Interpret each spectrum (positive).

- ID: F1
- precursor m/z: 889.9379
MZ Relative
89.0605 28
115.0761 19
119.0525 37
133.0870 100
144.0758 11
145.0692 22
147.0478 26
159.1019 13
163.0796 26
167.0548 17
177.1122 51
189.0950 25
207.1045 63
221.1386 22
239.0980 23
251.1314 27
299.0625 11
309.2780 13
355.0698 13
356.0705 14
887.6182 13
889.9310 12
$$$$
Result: Fragments with one fitting formula: 159.1019 C8H15O3+, 144.0758 C5H10N3O2+, 115.0761 C6H11O2+, 89.0605 C4H9O2+. Eluted at 9.0 min.

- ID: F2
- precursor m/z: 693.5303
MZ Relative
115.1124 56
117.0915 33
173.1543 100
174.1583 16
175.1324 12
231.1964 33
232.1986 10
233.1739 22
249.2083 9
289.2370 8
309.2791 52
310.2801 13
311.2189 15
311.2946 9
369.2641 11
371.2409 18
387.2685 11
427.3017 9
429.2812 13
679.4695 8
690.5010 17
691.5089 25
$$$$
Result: Fragments with one fitting formula: 173.1543 C10H21O2+, 117.0915 C6H13O2+, 115.1124 C7H15O+. Eluted at 9.0 min.

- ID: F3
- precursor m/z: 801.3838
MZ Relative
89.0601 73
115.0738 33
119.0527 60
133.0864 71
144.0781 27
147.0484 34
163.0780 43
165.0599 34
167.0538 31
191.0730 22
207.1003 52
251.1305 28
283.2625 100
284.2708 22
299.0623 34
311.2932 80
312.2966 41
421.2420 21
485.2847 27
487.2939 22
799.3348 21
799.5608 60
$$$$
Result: Fragments with one fitting formula: 89.0601 C4H9O2+. Eluted at 9.0 min.

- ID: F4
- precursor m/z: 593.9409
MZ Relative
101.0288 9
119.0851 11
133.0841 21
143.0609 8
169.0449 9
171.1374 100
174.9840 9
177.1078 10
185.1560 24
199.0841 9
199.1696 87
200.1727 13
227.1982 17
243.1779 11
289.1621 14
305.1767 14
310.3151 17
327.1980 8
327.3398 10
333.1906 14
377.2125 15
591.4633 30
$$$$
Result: Fragments with one fitting formula: 119.0851 C9H11+. Eluted at 9.2 min.

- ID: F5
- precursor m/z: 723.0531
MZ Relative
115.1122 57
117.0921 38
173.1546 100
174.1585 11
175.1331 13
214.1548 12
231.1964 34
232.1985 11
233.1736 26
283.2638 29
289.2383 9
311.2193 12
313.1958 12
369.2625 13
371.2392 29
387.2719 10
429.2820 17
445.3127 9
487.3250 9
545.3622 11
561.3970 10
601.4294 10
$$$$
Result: Fragments with one fitting formula: 173.1546 C10H21O2+, 117.0921 C6H13O2+, 115.1122 C7H15O+. Eluted at 9.2 min.

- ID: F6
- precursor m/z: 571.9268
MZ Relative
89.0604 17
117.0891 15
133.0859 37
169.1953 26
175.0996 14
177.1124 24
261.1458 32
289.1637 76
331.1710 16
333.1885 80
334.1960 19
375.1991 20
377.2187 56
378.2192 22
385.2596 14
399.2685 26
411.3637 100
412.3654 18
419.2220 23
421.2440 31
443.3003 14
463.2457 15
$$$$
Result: Fragments with one fitting formula: 169.1953 C12H25+, 89.0604 C4H9O2+. Eluted at 9.2 min.

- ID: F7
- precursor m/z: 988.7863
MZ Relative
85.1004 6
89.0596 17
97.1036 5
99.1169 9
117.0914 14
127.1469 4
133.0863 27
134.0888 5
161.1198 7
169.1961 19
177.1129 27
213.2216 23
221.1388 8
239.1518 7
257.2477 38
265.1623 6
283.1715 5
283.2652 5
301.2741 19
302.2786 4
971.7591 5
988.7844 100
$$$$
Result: Precursor loses NH3 to 971.7591. Fragments with one fitting formula: 169.1961 C12H25+, 117.0914 C6H13O2+, 99.1169 C7H15+, 89.0596 C4H9O2+, 85.1004 C6H13+. Eluted at 9.3 min.

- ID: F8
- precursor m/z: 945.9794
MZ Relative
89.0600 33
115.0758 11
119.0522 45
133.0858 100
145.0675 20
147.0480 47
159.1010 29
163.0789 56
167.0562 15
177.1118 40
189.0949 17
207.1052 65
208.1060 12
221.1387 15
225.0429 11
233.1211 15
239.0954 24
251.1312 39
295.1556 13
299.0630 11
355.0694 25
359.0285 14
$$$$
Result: Fragments with one fitting formula: 115.0758 C6H11O2+, 89.0600 C4H9O2+. Eluted at 9.4 min.

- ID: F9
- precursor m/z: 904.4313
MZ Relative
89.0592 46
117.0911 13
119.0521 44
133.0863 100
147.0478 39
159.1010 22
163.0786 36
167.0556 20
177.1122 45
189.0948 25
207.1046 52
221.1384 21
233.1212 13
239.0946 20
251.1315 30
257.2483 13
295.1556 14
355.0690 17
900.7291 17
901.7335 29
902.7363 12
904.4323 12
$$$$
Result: Fragments with one fitting formula: 89.0592 C4H9O2+. Eluted at 9.4 min.

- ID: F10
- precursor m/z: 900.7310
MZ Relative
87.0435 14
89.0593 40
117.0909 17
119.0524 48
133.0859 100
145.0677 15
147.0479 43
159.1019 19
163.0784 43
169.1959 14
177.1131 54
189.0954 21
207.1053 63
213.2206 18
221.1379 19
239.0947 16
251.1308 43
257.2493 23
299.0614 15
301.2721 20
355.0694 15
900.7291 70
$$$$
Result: Fragments with one fitting formula: 169.1959 C12H25+, 159.1019 C8H15O3+, 89.0593 C4H9O2+, 87.0435 C4H7O2+. Eluted at 9.4 min.

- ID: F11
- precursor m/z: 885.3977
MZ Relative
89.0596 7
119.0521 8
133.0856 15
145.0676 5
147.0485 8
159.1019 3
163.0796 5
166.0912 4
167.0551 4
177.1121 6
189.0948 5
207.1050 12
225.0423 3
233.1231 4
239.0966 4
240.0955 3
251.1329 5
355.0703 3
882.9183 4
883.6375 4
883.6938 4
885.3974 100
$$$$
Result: Fragments with one fitting formula: 159.1019 C8H15O3+, 89.0596 C4H9O2+. Eluted at 9.4 min.

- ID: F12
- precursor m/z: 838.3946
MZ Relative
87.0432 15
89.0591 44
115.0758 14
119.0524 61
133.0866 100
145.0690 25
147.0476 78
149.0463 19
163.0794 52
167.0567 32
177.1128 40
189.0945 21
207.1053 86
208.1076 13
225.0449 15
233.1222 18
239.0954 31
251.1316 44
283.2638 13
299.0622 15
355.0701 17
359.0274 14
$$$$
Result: Fragments with one fitting formula: 115.0758 C6H11O2+, 89.0591 C4H9O2+, 87.0432 C4H7O2+. Eluted at 9.4 min.

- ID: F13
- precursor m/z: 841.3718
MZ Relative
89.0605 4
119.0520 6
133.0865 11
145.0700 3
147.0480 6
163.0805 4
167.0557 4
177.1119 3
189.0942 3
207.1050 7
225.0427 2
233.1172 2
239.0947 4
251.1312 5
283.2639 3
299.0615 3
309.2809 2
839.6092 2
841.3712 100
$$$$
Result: Fragments with one fitting formula: 89.0605 C4H9O2+. Eluted at 9.4 min.

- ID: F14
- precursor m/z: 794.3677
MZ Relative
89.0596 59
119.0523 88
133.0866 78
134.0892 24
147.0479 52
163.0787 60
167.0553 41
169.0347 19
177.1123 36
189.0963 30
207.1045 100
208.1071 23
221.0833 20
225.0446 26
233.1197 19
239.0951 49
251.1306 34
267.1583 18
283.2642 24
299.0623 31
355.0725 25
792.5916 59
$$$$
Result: Fragments with one fitting formula: 89.0596 C4H9O2+. Eluted at 9.5 min.

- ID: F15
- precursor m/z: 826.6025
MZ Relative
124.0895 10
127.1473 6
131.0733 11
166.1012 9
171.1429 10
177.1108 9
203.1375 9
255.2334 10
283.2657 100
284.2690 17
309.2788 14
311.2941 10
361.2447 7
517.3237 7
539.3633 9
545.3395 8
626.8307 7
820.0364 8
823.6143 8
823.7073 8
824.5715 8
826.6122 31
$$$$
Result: Fragments with one fitting formula: 127.1473 C9H19+. Eluted at 9.5 min.

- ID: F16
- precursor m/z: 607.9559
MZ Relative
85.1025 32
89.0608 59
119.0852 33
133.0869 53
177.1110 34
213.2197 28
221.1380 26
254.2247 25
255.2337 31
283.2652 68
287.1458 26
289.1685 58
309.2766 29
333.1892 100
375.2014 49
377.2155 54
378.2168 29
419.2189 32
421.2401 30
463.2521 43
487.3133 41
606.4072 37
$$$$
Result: Fragments with one fitting formula: 119.0852 C9H11+, 89.0608 C4H9O2+. Eluted at 9.6 min.

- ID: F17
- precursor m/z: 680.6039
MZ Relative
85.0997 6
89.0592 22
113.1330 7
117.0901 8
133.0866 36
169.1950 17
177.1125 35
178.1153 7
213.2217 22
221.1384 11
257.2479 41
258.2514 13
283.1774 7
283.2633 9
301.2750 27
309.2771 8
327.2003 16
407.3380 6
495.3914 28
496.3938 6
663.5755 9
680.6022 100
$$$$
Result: [M+NH4]+ of C38H78O8; a weak lead is CCCCCCCCCCCCOCCOCCOCCOCCOCCOCCOCCOCCCCCCCCCCCC or something close to it. Class: Organooxygen compounds. Eluted at 9.6 min.
Ranked candidates for C38H78O8 [M+NH4]+: CCCCCCCCCCCCOCCOCCOCCOCCOCCOCCOCCOCCCCCCCCCCCC, p=0.56; not listed, p=0.44
Peaks: 680.6022 C38H82NO8+ precursor; 663.5755 C38H79O8+ (loss of NH3); 495.3914 C26H55O8+; 407.3380 C22H47O6+; 327.2003 C14H31O8+; 309.2771 C20H37O2+; 301.2750 C18H37O3+; 257.2479 C16H33O2+; 213.2217 C14H29O+; 169.1950 C12H25+; 117.0901 C6H13O2+; 113.1330 C8H17+

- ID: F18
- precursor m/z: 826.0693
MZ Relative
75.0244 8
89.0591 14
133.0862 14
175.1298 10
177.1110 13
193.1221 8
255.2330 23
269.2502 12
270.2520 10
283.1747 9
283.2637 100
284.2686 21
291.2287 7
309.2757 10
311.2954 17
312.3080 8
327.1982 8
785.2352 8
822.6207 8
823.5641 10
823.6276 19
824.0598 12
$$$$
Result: Fragments with one fitting formula: 89.0591 C4H9O2+. Eluted at 9.7 min.

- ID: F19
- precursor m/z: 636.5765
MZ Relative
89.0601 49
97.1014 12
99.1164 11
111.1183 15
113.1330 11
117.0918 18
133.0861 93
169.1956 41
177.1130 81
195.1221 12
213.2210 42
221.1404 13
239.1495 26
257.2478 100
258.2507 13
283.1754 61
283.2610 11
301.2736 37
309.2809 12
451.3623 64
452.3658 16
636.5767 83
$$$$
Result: [M+NH4]+ of C36H74O7; a weak lead is CCCCCCCCCCCCOCCOCCOCCOCCOCCOCCOCCCCCCCCCCCC or something close to it. Class: Organooxygen compounds. Eluted at 9.7 min.
Ranked candidates for C36H74O7 [M+NH4]+: CCCCCCCCCCCCOCCOCCOCCOCCOCCOCCOCCCCCCCCCCCC, p=0.41; not listed, p=0.59
Peaks: 636.5767 C36H78NO7+ precursor; 451.3623 C24H51O7+; 309.2809 C20H37O2+; 301.2736 C18H37O3+; 283.1754 C12H27O7+; 257.2478 C16H33O2+; 239.1495 C10H23O6+; 213.2210 C14H29O+; 195.1221 C8H19O5+; 169.1956 C12H25+; 117.0918 C6H13O2+; 113.1330 C8H17+; 99.1164 C7H15+; 97.1014 C7H13+

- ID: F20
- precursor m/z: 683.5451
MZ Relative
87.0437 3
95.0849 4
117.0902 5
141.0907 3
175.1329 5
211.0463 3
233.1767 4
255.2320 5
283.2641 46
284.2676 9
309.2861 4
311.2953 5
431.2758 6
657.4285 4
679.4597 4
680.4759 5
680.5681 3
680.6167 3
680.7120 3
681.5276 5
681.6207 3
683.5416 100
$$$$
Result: Ion formula probably C40H75O8+. Eluted at 9.7 min.
Ranked candidates for C40H74O8 [M+H]+: CCCCCCCCCCCCCCCCCC(=O)OC(=O)C(=O)C(O)C(O)OC(=O)CCCCCCCCCCCCCCCCC, p=0.10; 3,4-bis(hexadecoxycarbonyl)hexanedioic acid, CCCCCCCCCCCCCCCCOC(=O)C(CC(=O)O)C(CC(=O)O)C(=O)OCCCCCCCCCCCCCCCC, p=0.04; not listed, p=0.86
Peaks: 683.5416 C40H75O8+ precursor; 311.2953 C20H39O2+; 255.2320 C16H31O2+; 211.0463 C6H11O8+; 175.1329 C9H19O3+; 141.0907 C8H13O2+; 117.0902 C6H13O2+; 95.0849 C7H11+; 87.0437 C4H7O2+

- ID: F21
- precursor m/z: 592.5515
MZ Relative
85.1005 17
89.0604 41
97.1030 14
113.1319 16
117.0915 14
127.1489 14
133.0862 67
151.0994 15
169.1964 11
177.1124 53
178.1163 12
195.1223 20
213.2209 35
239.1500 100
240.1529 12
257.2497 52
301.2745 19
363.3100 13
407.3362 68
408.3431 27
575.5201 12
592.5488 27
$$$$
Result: Ion C34H74NO6+, likely [M+NH4]+ of C34H70O6; structure open. Eluted at 9.8 min.
Ranked candidates for C34H70O6 [M+NH4]+: CCCCCCCCCCCCOCCOCCOCCOCCOCCOCCCCCCCCCCCC, p=0.49; not listed, p=0.51
Peaks: 592.5488 C34H74NO6+ precursor; 407.3362 C22H47O6+; 363.3100 C20H43O5+; 301.2745 C18H37O3+; 239.1500 C10H23O6+; 213.2209 C14H29O+; 195.1223 C8H19O5+; 151.0994 C9H13NO+•; 127.1489 C9H19+; 117.0915 C6H13O2+; 113.1319 C8H17+; 85.1005 C6H13+

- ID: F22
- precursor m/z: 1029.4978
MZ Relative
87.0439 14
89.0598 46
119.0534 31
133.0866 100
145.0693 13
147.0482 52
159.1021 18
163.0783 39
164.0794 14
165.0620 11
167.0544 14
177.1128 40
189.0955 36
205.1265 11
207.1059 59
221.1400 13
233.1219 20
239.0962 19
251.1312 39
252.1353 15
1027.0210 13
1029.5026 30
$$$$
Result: Fragments with one fitting formula: 159.1021 C8H15O3+, 89.0598 C4H9O2+, 87.0439 C4H7O2+. Eluted at 9.8 min.

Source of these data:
Source: Homo sapiens
Instrument: maXis
Run details: method: reverse phase C18, ESI positive, maXis Impact HD; side: Left; treatment: immunosuppressant therapy after organ transplant; time: clinic visit; material: hand skin swab; clinical group: transplant recipients, chronic illness; extract: methanol 100%
Project: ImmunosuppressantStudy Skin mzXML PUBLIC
